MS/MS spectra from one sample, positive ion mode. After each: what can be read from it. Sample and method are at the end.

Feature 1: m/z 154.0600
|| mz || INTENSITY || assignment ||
|| 106.9997 || 11 ||  ||
|| 110.0358 || 17 || C4H4N3O+ loss of C2H4O ||
|| 110.0812 || 8 ||  ||
|| 111.0556 || 7 || C5H7N2O+ loss of HNCO ||
|| 120.0841 || 9 ||  ||
|| 126.1024 || 9 ||  ||
|| 128.0212 || 6 ||  ||
|| 136.0493 || 100 || C6H6N3O+ loss of H2O ||
|| 136.1160 || 4 ||  ||
|| 137.0466 || 10 ||  ||
-> Likely formula C6H7N3O2 ([M+H]+, ion C6H8N3O2+). A better scan would help confirm this. (p = 0.84). tR 0.3 min.

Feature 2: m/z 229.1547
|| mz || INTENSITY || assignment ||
|| 85.0291 || 3 || C4H5O2+ ||
|| 96.0826 || 13 ||  ||
|| 97.0920 || 1 ||  ||
|| 98.0607 || 5 || C5H8NO+ ||
|| 98.9129 || 1 ||  ||
|| 112.1140 || 1 ||  ||
|| 114.0564 || 9 || C5H8NO2+ ||
|| 114.0963 || 2 ||  ||
|| 114.8924 || 1 ||  ||
|| 115.0584 || 1 ||  ||
|| 116.0693 || 2 ||  ||
|| 124.0766 || 5 || C7H10NO+ ||
|| 125.0785 || 1 ||  ||
|| 126.0938 || 1 ||  ||
|| 136.0475 || 1 ||  ||
|| 142.0874 || 61 || C7H12NO2+ loss of C4H9NO ||
|| 143.0897 || 4 ||  ||
|| 158.9872 || 1 ||  ||
|| 170.0813 || 1 ||  ||
|| 184.0162 || 3 ||  ||
|| 199.9909 || 1 ||  ||
|| 229.1551 || 100 || C11H21N2O3+ precursor ||
-> [M]+ of C11H21N2O3; best candidate, uncertain: Tmap, CC(C(=O)N1CCCC1C(=O)[O-])[N+](C)(C)C. (p = 0.68). tR 0.3 min.
Possible structures (probability): Tmap, CC(C(=O)N1CCCC1C(=O)[O-])[N+](C)(C)C as [M]+ 0.68; C[N+](C)(C)CCC(=O)N1CCCC1C(=O)O as [M]+ (in silico) 0.03; none of these 0.29

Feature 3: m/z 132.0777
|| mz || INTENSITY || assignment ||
|| 86.0990 || 2 ||  ||
|| 87.0563 || 14 || C3H7N2O+ loss of CH3NO ||
|| 87.0804 || 6 ||  ||
|| 90.0563 || 100 || C3H8NO2+ loss of CH2N2 ||
|| 91.0606 || 3 ||  ||
|| 114.0670 || 4 || C4H8N3O+ loss of H2O ||
|| 115.0504 || 3 ||  ||
|| 132.0778 || 91 || C4H10N3O2+ precursor ||
-> [M+H]+ of C4H9N3O2; best candidate, uncertain: Creatine, CN(CC(=O)O)C(=N)N. A better scan would help confirm this. (p = 0.55). tR 0.3 min.
Possible structures for C4H9N3O2 [M+H]+ (probability): Creatine, CN(CC(=O)O)C(=N)N 0.55; none of these 0.45

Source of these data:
Sample origin: Mus musculus
Instrument: maXis
Study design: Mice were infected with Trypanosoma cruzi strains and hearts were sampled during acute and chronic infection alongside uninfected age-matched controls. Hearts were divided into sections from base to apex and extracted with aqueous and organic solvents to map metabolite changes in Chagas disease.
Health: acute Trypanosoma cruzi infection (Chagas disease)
Material: heart tissue
Title: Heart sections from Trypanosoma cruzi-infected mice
